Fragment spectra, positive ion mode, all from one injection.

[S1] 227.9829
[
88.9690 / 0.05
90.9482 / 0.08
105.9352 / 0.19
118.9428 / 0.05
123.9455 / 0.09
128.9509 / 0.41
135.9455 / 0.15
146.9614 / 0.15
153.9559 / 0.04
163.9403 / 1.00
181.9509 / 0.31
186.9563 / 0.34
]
Reads as inorganic or metal-containing ion. Observed at 951 s.

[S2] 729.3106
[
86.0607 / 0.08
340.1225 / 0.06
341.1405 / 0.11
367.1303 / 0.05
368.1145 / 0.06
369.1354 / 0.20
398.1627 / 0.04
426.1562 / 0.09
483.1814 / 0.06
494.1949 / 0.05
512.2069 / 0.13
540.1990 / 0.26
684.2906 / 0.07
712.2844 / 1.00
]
Precursor loses NH3 to 712.2844. Tentative formulas, best first: C37H46N4NaO10+ (score 0.60, explains 97%); C37H44F3N4O8+ (score 0.11, explains 97%). The first would be C37H46N4O10 as [M+Na]+. Assuming C37H46N4NaO10+: fragments: 712.2844 C37H43N3NaO10+, 684.2906 C36H43N3NaO9+, 512.2069 C31H30NO6+, 483.1814 C30H27O6+, 426.1562 C23H24NO7+, 398.1627 C26H21N3Na+, 368.1145 C20H18NO6+, 341.1405 C21H17N4O+, 340.1225 C10H23NNaO10+, 86.0607 C4H8NO+. Observed at 281 s.

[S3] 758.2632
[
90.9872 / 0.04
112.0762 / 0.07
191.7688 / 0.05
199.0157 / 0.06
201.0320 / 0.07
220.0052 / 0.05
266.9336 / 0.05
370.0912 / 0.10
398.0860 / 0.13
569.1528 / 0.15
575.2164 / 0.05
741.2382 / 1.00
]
Precursor loses NH3 to 741.2382. Tentative formulas, best first: C35H45NNaO16+ (score 0.50, explains 84%). The first would be C35H45NO16 as [M+Na]+. Assuming C35H45NNaO16+: assigned ions: 741.2382 C35H42NaO16+, 569.1528 C25H29O15+, 112.0762 C6H10NO+. Observed at 310 s.

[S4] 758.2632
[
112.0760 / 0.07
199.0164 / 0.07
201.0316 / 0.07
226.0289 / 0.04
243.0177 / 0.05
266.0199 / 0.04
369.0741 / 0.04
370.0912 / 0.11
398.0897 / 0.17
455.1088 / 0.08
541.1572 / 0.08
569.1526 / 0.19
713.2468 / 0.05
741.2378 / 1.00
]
Precursor loses NH3 to 741.2378. Fragments with one fitting formula: 112.0760 C6H10NO+. Tentative formulas, best first: C38H43ClF2N3O9+ (score 0.10, explains 90%); C37H43F2N3O10P+ (score 0.08, explains 90%). Observed at 299 s.

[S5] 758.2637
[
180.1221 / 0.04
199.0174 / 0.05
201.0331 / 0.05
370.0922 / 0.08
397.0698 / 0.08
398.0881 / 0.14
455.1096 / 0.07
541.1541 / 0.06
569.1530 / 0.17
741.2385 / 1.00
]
Precursor loses NH3 to 741.2385. Tentative formulas, best first: C38H45FNO12S+ (score 0.11, explains 82%). Observed at 305 s.

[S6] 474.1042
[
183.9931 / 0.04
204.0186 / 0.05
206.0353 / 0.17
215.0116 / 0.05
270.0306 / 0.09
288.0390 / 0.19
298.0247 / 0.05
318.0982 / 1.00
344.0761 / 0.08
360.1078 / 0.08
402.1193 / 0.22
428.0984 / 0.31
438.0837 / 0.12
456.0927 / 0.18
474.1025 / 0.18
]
Reads as metal adduct ion. Observed at 260 s.

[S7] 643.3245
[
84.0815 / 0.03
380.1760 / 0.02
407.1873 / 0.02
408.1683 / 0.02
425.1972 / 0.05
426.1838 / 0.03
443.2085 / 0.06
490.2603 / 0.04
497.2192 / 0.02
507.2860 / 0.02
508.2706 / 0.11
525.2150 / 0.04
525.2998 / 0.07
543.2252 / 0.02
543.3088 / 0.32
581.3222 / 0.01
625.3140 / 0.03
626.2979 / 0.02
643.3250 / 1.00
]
Precursor loses H2O to 625.3140. Fragments with one fitting formula: 84.0815 C5H10N+. Observed at 189 s.

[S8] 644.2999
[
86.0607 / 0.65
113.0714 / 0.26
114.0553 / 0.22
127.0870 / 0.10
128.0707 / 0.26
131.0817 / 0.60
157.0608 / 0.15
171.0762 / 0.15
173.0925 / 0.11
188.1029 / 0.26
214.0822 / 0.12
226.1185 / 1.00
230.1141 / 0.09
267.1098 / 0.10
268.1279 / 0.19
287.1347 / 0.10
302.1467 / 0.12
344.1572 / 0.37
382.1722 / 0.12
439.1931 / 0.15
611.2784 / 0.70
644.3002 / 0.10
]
Fragments with one fitting formula: 173.0925 C7H13N2O3+, 171.0762 C7H11N2O3+, 157.0608 C6H9N2O3+, 131.0817 C5H11N2O2+, 128.0707 C6H10NO2+, 127.0870 C6H11N2O+, 114.0553 C5H8NO2+, 113.0714 C5H9N2O+, 86.0607 C4H8NO+. Tentative formulas, best first: C33H46N3O8S+ (score 0.14, explains 100%). Observed at 267 s.

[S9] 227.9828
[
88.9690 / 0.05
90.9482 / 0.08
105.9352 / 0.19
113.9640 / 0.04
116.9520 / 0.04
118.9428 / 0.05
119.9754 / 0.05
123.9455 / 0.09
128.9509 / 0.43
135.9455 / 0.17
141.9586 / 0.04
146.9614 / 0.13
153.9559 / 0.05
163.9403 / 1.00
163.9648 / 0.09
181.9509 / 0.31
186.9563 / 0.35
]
Reads as inorganic or metal-containing ion. Observed at 941 s.

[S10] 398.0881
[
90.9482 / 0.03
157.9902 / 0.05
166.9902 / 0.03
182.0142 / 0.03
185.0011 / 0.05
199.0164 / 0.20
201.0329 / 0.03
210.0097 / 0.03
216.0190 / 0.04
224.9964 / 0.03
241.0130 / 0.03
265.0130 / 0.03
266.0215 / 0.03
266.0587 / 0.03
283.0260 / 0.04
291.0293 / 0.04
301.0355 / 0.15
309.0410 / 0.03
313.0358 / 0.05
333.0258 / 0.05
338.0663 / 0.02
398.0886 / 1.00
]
Precursor loses C2H4O2 to 338.0663. Observed at 214 s.

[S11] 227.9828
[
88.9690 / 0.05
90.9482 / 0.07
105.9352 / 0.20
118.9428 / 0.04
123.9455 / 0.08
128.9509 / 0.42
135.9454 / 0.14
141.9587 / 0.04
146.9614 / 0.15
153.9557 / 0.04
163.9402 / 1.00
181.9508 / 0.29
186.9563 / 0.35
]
Reads as inorganic or metal-containing ion. Observed at 962 s.

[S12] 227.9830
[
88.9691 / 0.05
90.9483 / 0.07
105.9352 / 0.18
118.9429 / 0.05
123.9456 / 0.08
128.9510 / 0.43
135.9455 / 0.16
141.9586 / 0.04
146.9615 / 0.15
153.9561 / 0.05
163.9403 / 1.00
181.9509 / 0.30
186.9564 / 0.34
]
Reads as inorganic or metal-containing ion. Observed at 973 s.

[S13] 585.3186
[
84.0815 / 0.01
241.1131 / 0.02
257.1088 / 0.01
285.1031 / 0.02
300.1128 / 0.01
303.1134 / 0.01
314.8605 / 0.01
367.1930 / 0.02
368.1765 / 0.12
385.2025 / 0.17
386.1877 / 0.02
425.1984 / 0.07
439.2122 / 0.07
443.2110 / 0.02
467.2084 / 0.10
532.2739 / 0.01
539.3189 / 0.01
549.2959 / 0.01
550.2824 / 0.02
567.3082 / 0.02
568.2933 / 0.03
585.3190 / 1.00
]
Precursor loses NH3 to 568.2933, H2O to 567.3082. Fragments with one fitting formula: 84.0815 C5H10N+. Observed at 141 s.

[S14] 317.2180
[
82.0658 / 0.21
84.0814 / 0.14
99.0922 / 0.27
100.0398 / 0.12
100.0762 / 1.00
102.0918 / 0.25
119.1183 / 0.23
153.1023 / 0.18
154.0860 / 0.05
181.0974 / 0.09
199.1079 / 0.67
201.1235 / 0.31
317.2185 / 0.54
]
C14H29N4O4+; most likely C14H28N4O4 as [M+H]+. No structure assigned. Observed at 144 s.
Ranked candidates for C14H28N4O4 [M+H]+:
  NCCCCCN(O)C(=O)CCC(=O)NCCCCC=NO (in silico) (22%)
  none of these (78%)
Peak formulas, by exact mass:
  317.2185 = precursor
  201.1235 = C9H17N2O3+
  199.1079 = C9H15N2O3+
  154.0860 = C8H12NO2+
  153.1023 = C8H13N2O+
  119.1183 = C5H15N2O+
  102.0918 = C5H12NO+
  100.0762 = C5H10NO+
  100.0398 = C4H6NO2+
  99.0922 = C5H11N2+
  84.0814 = C5H10N+
  82.0658 = C5H8N+

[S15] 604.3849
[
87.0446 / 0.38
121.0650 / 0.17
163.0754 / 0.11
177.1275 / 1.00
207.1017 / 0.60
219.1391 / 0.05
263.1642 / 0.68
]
[M+NH4]+ of C34H50O8; best candidate, uncertain: Cc1cc(CCC(=O)OCCOCCOCCOC(=O)CCc2cc(C)c(O)c(C(C)(C)C)c2)cc(C(C)(C)C)c1O. Class: Benzene and substituted derivatives. Observed at 913 s.
Ranked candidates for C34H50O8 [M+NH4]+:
  Cc1cc(CCC(=O)OCCOCCOCCOC(=O)CCc2cc(C)c(O)c(C(C)(C)C)c2)cc(C(C)(C)C)c1O (67%)
  none of these (33%)
Peak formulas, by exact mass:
  263.1642 = C16H23O3+
  219.1391 = C14H19O2+
  207.1017 = C12H15O3+
  177.1275 = C12H17O+
  163.0754 = C10H11O2+
  121.0650 = C8H9O+
  87.0446 = C4H7O2+

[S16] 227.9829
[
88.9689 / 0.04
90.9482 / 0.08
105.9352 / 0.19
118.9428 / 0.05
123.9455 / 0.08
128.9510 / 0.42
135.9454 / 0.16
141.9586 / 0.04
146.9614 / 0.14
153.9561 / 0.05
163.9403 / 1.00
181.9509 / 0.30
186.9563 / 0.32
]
Reads as inorganic or metal-containing ion. Observed at 967 s.

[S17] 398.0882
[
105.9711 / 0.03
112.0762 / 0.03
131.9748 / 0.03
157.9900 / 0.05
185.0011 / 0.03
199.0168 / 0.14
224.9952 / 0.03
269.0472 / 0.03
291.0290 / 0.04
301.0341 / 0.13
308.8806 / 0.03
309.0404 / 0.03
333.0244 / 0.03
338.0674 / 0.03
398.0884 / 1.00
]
Precursor loses C2H4O2 to 338.0674, C5H7NO3 to 269.0472. Fragments with one fitting formula: 112.0762 C6H10NO+. Observed at 203 s.

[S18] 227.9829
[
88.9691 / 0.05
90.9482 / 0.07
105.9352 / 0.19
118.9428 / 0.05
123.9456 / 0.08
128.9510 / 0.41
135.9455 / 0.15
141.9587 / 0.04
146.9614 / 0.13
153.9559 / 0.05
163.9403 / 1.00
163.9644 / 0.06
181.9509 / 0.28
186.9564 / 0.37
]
Reads as inorganic or metal-containing ion. Observed at 946 s.

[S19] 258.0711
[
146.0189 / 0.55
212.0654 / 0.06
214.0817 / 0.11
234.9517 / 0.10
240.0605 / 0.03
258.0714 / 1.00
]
Precursor loses CO2 to 214.0817, CH2O2 to 212.0654. Tentative formulas, best first: C12H17ClNOS+ (score 0.16, explains 51%). Observed at 145 s.

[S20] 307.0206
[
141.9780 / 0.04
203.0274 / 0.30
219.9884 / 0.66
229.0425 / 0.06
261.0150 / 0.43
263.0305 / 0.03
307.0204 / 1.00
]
[M+H]+ of C13H10N2O3S2; best candidate, uncertain: O=C(O)C1CSC(c2csc(-c3ccccc3O)n2)=N1. Observed at 659 s.
Ranked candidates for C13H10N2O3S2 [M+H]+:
  O=C(O)C1CSC(c2csc(-c3ccccc3O)n2)=N1 (55%)
  C=COc1ccc2nc(C3=NC(C(=O)O)CS3)sc2c1 (6%)
  O=C(O)C1CSC(C=Cc2nc3ccc(O)cc3s2)=N1 (3%)
  none of these (36%)
Peak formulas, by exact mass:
  307.0204 = precursor
  263.0305 = C12H11N2OS2+
  261.0150 = C12H9N2OS2+
  229.0425 = C12H9N2OS+
  219.9884 = C10H6NOS2+
  203.0274 = C10H7N2OS+
  141.9780 = C5H4NS2+

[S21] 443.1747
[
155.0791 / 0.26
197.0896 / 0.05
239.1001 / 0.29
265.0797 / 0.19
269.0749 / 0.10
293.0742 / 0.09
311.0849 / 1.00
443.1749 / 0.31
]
Likely Schizokinen, CC(=O)N(O)CCCNC(=O)CC(O)(CC(=O)NCCCN(O)C(C)=O)C(=O)O (C16H28N4O9, [M+Na]+). Class: Fatty Acyls. Observed at 254 s.
Ranked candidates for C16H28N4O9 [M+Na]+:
  Schizokinen, CC(=O)N(O)CCCNC(=O)CC(O)(CC(=O)NCCCN(O)C(C)=O)C(=O)O (72%)
  CC(CCN(O)C=O)NC(=O)CC(O)(CC(=O)NC(C)CCN(O)C=O)C(=O)O (6%)
  none of these (22%)
Peak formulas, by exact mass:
  443.1749 = precursor
  269.0749 = C9H14N2NaO6+
  265.0797 = C10H14N2NaO5+
  239.1001 = C9H16N2NaO4+
  197.0896 = C7H14N2NaO3+
  155.0791 = C5H12N2NaO2+

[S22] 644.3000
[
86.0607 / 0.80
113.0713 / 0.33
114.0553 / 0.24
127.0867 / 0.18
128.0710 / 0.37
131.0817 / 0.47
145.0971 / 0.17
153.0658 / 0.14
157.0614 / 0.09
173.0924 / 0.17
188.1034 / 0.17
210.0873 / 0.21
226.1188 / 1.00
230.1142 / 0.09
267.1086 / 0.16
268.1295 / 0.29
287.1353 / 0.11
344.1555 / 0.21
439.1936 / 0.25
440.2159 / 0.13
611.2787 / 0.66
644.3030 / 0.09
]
Fragments with one fitting formula: 173.0924 C7H13N2O3+, 157.0614 C6H9N2O3+, 153.0658 C7H9N2O2+, 145.0971 C6H13N2O2+, 131.0817 C5H11N2O2+, 128.0710 C6H10NO2+, 127.0867 C6H11N2O+, 114.0553 C5H8NO2+, 113.0713 C5H9N2O+, 86.0607 C4H8NO+. Tentative formulas, best first: C24H46N5O15+ (score 0.12, explains 100%). Observed at 272 s.

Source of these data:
Instrument: Q Exactive
Study design: A standard mixture of siderophores was infused with a mixture of metals (Zn, Fe, Cu, Co, Ni, Mn) to study metal binding. Runs compare metal addition at 50 and 100 concentration versus no added metal, at acidic and basic pH.
Material: siderophore standard mixture
Treatment: no metal added
Dose: 0
Setting: pH 2
Run type: standard
Dataset: Siderophore Standard Mixture with mixed metal additions (Cu,Zn,Fe,Ni,Co,Mn)
Accession: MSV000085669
